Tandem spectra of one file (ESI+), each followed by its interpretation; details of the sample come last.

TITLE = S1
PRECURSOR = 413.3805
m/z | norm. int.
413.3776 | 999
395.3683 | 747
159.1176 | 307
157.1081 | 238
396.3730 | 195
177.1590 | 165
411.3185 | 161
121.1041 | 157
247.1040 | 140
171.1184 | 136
Ion formula C29H49O+; adduct and structure open. This scan alone may not settle the call. Retention 8.5 min.

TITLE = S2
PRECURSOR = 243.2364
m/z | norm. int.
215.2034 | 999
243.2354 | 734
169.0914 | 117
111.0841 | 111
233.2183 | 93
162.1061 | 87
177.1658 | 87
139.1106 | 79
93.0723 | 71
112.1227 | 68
Losses from the precursor: C2H4 to 215.2034. Retention 7.9 min.

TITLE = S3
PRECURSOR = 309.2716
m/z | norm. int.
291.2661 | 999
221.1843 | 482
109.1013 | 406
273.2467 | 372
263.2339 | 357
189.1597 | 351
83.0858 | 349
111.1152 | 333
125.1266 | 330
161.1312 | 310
Low-mass fragments fit 109.1013 C8H13+, 83.0858 C6H11+. Retention 8.0 min.

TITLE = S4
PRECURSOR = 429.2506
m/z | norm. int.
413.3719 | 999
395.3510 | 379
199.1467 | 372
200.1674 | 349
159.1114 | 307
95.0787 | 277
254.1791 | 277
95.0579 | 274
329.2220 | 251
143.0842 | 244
Unassigned. Retention 8.0 min.

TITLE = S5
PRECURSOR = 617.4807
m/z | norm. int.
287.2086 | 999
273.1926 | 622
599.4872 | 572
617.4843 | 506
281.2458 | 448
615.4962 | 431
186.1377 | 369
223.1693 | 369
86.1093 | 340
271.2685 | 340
Ion formula probably C38H65O6+. This scan alone may not settle the call. Much of the strong signal is not assigned to this ion. Retention 9.0 min.

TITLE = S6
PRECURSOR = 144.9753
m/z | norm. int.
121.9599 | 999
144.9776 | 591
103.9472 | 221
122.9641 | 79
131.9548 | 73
Reads as inorganic or metal-containing ion. (p = 0.80). Retention 8.1 min.

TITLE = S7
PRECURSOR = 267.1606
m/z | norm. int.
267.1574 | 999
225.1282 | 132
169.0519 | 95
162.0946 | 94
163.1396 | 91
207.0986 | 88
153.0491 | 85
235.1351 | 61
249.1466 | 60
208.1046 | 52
Ion formula probably C15H23O4+. This scan alone may not settle the call. Retention 9.0 min.

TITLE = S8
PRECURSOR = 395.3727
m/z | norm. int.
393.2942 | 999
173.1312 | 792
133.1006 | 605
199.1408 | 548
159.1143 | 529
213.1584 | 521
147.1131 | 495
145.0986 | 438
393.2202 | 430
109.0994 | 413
Low-mass fragments fit 133.1006 C10H13+. Retention 8.5 min.

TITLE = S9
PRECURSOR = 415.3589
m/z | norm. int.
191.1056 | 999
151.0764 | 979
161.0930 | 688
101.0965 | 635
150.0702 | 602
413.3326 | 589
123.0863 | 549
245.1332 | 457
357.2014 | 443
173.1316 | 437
Low-mass fragments fit 173.1316 C13H17+, 101.0965 C6H13O+. Retention 9.5 min.

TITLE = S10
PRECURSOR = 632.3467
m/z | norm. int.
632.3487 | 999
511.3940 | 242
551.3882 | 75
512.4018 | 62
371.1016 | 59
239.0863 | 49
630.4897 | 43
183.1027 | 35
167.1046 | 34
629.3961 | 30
Unknown. Retention 8.3 min.

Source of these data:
Sample origin: Homo sapiens
Mass spectrometer: maXis
Preparation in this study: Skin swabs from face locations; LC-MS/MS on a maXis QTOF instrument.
Sample: material: facial skin swab; treatment: no cleanser (washout, water only); time: end of washout, week 4
Data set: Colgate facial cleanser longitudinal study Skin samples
